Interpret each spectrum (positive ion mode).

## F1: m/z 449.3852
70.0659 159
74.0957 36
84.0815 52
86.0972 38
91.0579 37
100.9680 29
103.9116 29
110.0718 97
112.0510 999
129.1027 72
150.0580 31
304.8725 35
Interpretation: Small ions: 129.1027 C6H13N2O+, 112.0510 C4H6N3O+, 110.0718 C5H8N3+, 84.0815 C5H10N+, 70.0659 C4H8N+. Often a marker: 70.0659 (proline immonium); isomers are possible. Ranked ion formulas (unconfirmed): C26H49N4O2+, score 0.40. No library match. RT 383 s. CE 35.

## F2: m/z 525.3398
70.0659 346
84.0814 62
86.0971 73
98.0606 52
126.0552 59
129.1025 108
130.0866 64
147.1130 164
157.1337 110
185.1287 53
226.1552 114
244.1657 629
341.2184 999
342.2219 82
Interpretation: C25H45N6O6+; most likely C25H44N6O6 as [M+H]+. No structure assigned. Likely class: Polypeptides. RT 403 s. CE 35.
Possible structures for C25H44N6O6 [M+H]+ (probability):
  CCC(C)C(NC(=O)C(C)N)C(=O)N1CCCC1C(=O)N1CCCC1C(=O)NC(CCCCN)C(=O)O (in silico): 0.15
  CC(C)CC(NC(=O)C(C)N)C(=O)N1CCCC1C(=O)N1CCCC1C(=O)NC(CCCCN)C(=O)O (in silico): 0.09
  not listed: 0.76
Peak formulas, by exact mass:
  244.1657 C11H22N3O3+
  226.1552 C11H20N3O2+
  185.1287 C9H17N2O2+
  157.1337 C8H17N2O+
  147.1130 C6H15N2O2+
  130.0866 C6H12NO2+
  129.1025 C6H13N2O+
  126.0552 C6H8NO2+
  98.0606 C5H8NO+
  86.0971 C5H12N+
  84.0814 C5H10N+
  70.0659 C4H8N+

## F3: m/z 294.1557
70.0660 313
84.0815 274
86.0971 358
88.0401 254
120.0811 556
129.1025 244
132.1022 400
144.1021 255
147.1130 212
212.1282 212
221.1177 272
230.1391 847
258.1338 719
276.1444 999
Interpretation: Precursor loses C6H10O5 to 132.1022. Small ions: 147.1130 C6H15N2O2+, 144.1021 C7H14NO2+, 132.1022 C6H14NO2+, 129.1025 C6H13N2O+, 88.0401 C3H6NO2+, 86.0971 C5H12N+, 84.0815 C5H10N+, 70.0660 C4H8N+. Often a marker: 86.0971 (leucine or isoleucine immonium), 84.0815 (lysine or pipecolate immonium), 70.0660 (proline immonium); isomers are possible. No confident formula. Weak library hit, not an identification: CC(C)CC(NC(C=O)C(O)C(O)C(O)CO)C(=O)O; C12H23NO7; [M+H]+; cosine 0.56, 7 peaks. RT 390 s. CE 35.

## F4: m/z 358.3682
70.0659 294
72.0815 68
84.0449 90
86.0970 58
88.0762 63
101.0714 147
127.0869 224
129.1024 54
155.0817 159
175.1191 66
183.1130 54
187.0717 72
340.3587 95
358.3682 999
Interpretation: Ion formula probably C22H48NO2+. RT 407 s. CE 35.

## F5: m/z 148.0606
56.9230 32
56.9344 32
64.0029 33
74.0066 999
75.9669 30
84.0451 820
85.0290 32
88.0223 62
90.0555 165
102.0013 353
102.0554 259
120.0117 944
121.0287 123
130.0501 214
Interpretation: Ion formula C5H10NO4+; adduct and structure open. The spectrum may be mixed. RT 386 s. CE 35.

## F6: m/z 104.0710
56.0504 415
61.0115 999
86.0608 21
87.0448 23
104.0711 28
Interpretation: Ion formula C4H10NO2+; adduct and structure open. This scan alone may not settle the call. Some main peaks are unassigned, so the spectrum may be mixed. The spectrum may be mixed. RT 373 s. CE 35.

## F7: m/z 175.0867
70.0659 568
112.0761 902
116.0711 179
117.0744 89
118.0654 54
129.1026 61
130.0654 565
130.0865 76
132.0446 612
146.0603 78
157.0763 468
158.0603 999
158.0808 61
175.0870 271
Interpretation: Precursor loses NH3 to 158.0603, H2O to 157.0763, CH3NO to 130.0654. Small ions: 158.0603 C10H8NO+, 157.0763 C10H9N2+, 130.0654 C9H8N+, 118.0654 C8H8N+, 70.0659 C4H8N+. Often a marker: 130.0654 (indole methylene), 70.0659 (proline immonium); isomers are possible. No confident formula. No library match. The spectrum may be mixed. RT 405 s. CE 35.

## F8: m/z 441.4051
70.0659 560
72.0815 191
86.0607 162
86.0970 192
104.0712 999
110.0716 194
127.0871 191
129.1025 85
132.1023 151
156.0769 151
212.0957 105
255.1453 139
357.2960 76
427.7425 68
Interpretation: Ranked ion formulas (unconfirmed): C26H53N2O3+, score 0.81. If right, neutral C26H52N2O3, [M+H]+. Under C26H53N2O3+: main product ions: 132.1023 C6H14NO2+, 129.1025 C6H13N2O+, 127.0871 C6H11N2O+, 104.0712 C4H10NO2+, 86.0970 C5H12N+, 86.0607 C4H8NO+, 72.0815 C4H10N+, 70.0659 C4H8N+. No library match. RT 398 s. CE 35.

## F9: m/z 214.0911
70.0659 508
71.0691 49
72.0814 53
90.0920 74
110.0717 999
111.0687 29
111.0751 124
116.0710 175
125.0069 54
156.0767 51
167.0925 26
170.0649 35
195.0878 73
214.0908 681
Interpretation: Small ions: 116.0710 C5H10NO2+, 90.0920 C4H12NO+, 72.0814 C4H10N+, 70.0659 C4H8N+. Often a marker: 70.0659 (proline immonium); isomers are possible. No confident formula. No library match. RT 376 s. CE 35.

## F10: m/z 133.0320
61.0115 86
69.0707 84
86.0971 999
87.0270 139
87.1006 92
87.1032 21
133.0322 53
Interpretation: Small ions: 69.0707 C5H9+. No confident formula. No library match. The spectrum may be mixed. RT 376 s. CE 35.

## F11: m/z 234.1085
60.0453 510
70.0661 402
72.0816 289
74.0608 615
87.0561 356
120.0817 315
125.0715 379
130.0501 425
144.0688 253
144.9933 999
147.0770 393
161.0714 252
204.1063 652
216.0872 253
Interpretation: Small ions: 147.0770 C5H11N2O3+, 130.0501 C5H8NO3+, 125.0715 C6H9N2O+, 120.0817 C8H10N+, 87.0561 C3H7N2O+, 74.0608 C3H8NO+, 72.0816 C4H10N+. Often a marker: 120.0817 (phenylalanine immonium); isomers are possible. No confident formula. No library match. RT 389 s. CE 35.

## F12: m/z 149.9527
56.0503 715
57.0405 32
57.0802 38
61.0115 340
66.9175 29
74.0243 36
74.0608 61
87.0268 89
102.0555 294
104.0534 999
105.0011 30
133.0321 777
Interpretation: No confident formula. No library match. The spectrum may be mixed. RT 376 s. CE 35.

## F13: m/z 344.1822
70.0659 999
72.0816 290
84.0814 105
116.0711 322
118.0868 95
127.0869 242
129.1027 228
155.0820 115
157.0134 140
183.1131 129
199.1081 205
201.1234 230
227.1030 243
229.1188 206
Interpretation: C15H26N3O6+; most likely C15H25N3O6 as [M+H]+. No structure assigned. Likely class: Carboxylic acids and derivatives. RT 402 s. CE 35.
Peak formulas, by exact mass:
  229.1188 C10H17N2O4+
  227.1030 C10H15N2O4+
  201.1234 C9H17N2O3+
  199.1081 C9H15N2O3+
  183.1131 C9H15N2O2+
  157.0134 C6H5O5+
  155.0820 C7H11N2O2+
  129.1027 C6H13N2O+
  127.0869 C6H11N2O+
  118.0868 C5H12NO2+
  116.0711 C5H10NO2+
  84.0814 C5H10N+
  72.0816 C4H10N+
  70.0659 C4H8N+

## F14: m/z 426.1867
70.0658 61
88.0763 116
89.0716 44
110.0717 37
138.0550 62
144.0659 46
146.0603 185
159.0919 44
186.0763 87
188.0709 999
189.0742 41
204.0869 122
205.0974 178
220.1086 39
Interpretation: Small ions: 88.0763 C4H10NO+, 70.0658 C4H8N+. Ranked ion formulas (unconfirmed): C19H28N3O8+, score 0.18. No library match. RT 403 s. CE 35.

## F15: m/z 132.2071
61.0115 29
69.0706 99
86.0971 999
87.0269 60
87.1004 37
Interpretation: No confident formula. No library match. The spectrum may be mixed. RT 379 s. CE 35.

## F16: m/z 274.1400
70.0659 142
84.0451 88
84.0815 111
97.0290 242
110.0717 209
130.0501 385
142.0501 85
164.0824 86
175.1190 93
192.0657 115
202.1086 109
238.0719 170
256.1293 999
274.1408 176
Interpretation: Ion formula probably C11H20N3O5+. The spectrum may be mixed. RT 386 s. CE 35.
Peak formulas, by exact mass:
  274.1408 C11H20N3O5+ (precursor)
  256.1293 C11H18N3O4+
  202.1086 C9H16NO4+
  192.0657 C10H10NO3+
  164.0824 C8H10N3O+
  142.0501 C6H8NO3+
  130.0501 C5H8NO3+
  110.0717 C5H8N3+
  97.0290 C5H5O2+
  84.0815 C5H10N+
  84.0451 C4H6NO+
  70.0659 C4H8N+

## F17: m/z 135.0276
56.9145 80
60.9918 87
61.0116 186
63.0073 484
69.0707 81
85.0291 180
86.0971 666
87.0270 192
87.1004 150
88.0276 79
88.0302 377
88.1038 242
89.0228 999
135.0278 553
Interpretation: Precursor loses CH2O2 to 89.0228. Small ions: 85.0291 C4H5O2+. No confident formula. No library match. RT 373 s. CE 35.

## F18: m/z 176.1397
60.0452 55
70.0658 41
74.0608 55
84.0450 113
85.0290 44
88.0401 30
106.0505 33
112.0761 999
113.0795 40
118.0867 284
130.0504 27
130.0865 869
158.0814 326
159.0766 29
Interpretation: Ion formula probably C7H18N3O2+. The spectrum may be mixed. RT 374 s. CE 35.
Peak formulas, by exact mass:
  130.0865 C6H12NO2+
  118.0867 C5H12NO2+
  112.0761 C6H10NO+
  85.0290 C4H5O2+
  84.0450 C4H6NO+
  74.0608 C3H8NO+
  70.0658 C4H8N+
  60.0452 C2H6NO+

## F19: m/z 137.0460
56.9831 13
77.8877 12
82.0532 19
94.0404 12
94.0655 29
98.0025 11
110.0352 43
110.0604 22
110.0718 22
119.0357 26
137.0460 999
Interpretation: Ion formula C5H5N4O+; adduct and structure open. Possibly formed in the source. RT 386 s. CE 35.

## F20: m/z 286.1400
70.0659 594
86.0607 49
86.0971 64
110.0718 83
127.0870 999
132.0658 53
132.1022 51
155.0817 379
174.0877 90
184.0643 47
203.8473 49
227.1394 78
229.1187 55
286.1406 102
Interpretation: Tentatively Glycyl-prolyl-hydroxyproline, NCC(=O)N1CCCC1C(=O)N1CC(O)CC1C(=O)O or a related isomer (C12H19N3O5, [M+H]+). RT 382 s. CE 35.
Possible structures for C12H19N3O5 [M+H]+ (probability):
  Glycyl-prolyl-hydroxyproline, NCC(=O)N1CCCC1C(=O)N1CC(O)CC1C(=O)O: 0.68
  Gly-Pro-Hyp, NCC(=O)N1CCCC1C(=O)N1CCC(O)C1C(=O)O: 0.03
  not listed: 0.29
Peak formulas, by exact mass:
  286.1406 C12H20N3O5+ (precursor)
  229.1187 C10H17N2O4+
  227.1394 C11H19N2O3+
  174.0877 C6H12N3O3+
  155.0817 C7H11N2O2+
  132.1022 C6H14NO2+
  132.0658 C5H10NO3+
  127.0870 C6H11N2O+
  110.0718 C5H8N3+
  86.0971 C5H12N+
  86.0607 C4H8NO+
  70.0659 C4H8N+

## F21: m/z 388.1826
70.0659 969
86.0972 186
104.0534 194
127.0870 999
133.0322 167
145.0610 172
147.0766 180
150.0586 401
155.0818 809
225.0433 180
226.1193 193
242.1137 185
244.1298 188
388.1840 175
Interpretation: Small ions: 155.0818 C7H11N2O2+, 147.0766 C5H11N2O3+, 145.0610 C5H9N2O3+, 127.0870 C6H11N2O+, 86.0972 C5H12N+, 70.0659 C4H8N+. Often a marker: 86.0972 (leucine or isoleucine immonium), 70.0659 (proline immonium); isomers are possible. No confident formula. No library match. RT 374 s. CE 35.

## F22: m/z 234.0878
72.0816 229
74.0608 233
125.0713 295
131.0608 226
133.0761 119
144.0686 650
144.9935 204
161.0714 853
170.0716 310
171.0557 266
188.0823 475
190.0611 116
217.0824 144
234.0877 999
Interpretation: C11H12N3O3+; most likely C11H11N3O3 as [M+H]+. No structure assigned. The spectrum may be mixed. RT 401 s. CE 35.
Peak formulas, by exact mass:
  234.0877 C11H12N3O3+ (precursor)
  190.0611 C9H8N3O2+
  188.0823 C10H10N3O+
  171.0557 C10H7N2O+
  170.0716 C10H8N3+
  161.0714 C9H9N2O+
  144.0686 C9H8N2+•
  133.0761 C8H9N2+
  131.0608 C8H7N2+
  125.0713 C6H9N2O+
  74.0608 C3H8NO+

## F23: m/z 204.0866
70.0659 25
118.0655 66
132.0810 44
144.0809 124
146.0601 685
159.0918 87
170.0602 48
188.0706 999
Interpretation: No confident formula. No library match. RT 401 s. CE 35.

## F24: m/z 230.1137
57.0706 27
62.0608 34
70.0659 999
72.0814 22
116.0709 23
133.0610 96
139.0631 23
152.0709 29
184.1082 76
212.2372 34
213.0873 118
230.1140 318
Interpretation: Tentatively prolylasparagine, NC(=O)CC(NC(=O)C1CCCN1)C(=O)O or a related isomer (C9H15N3O4, [M+H]+). Likely class: Peptidomimetics. RT 406 s. CE 35.
Possible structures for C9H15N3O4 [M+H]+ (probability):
  prolylasparagine, NC(=O)CC(NC(=O)C1CCCN1)C(=O)O: 0.67
  not listed: 0.33
Peak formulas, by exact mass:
  230.1140 C9H16N3O4+ (precursor)
  213.0873 C9H13N2O4+
  184.1082 C8H14N3O2+
  133.0610 C4H9N2O3+
  70.0659 C4H8N+

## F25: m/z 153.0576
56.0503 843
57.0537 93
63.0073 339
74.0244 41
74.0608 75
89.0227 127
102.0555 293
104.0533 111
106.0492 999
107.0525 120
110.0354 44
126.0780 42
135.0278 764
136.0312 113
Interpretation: Small ions: 74.0608 C3H8NO+. No confident formula. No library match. RT 376 s. CE 35.

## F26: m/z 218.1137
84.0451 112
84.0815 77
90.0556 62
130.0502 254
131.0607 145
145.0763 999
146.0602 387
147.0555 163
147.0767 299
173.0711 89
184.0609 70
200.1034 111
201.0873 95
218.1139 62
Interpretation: Ion formula probably C8H16N3O4+. Some main peaks are unassigned, so the spectrum may be mixed. RT 393 s. CE 35.

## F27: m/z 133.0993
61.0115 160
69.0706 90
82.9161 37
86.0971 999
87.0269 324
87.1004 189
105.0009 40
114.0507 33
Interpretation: Small ions: 86.0971 C5H12N+, 69.0706 C5H9+. Often a marker: 86.0971 (leucine or isoleucine immonium); isomers are possible. No confident formula. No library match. The spectrum may be mixed. RT 374 s. CE 35.

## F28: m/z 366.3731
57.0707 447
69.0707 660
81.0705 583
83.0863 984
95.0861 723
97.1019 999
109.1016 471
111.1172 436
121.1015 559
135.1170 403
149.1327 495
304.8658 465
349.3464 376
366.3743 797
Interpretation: C24H48NO+; most likely C24H47NO as [M+H]+. No structure assigned. Likely class: Fatty Acyls. RT 408 s. CE 35.
Peak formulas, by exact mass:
  366.3743 C24H48NO+ (precursor)
  149.1327 C11H17+
  135.1170 C10H15+
  121.1015 C9H13+
  111.1172 C8H15+
  109.1016 C8H13+
  97.1019 C7H13+
  95.0861 C7H11+
  83.0863 C6H11+
  81.0705 C6H9+
  69.0707 C5H9+
  57.0707 C4H9+

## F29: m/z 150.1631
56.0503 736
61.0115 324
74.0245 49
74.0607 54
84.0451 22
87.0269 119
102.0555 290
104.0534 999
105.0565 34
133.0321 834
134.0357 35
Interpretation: No confident formula. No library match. The spectrum may be mixed. RT 376 s. CE 35.

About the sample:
Source: Bacteroides thetaiotaomicron
Acquired on: Thermo Q-Exactive HF
This injection: method: HILIC-HRMS; time: 24 h; strain: ATCC 29148; treatment: 13C-labelled inulin tracer; material: microbial cells
Dataset: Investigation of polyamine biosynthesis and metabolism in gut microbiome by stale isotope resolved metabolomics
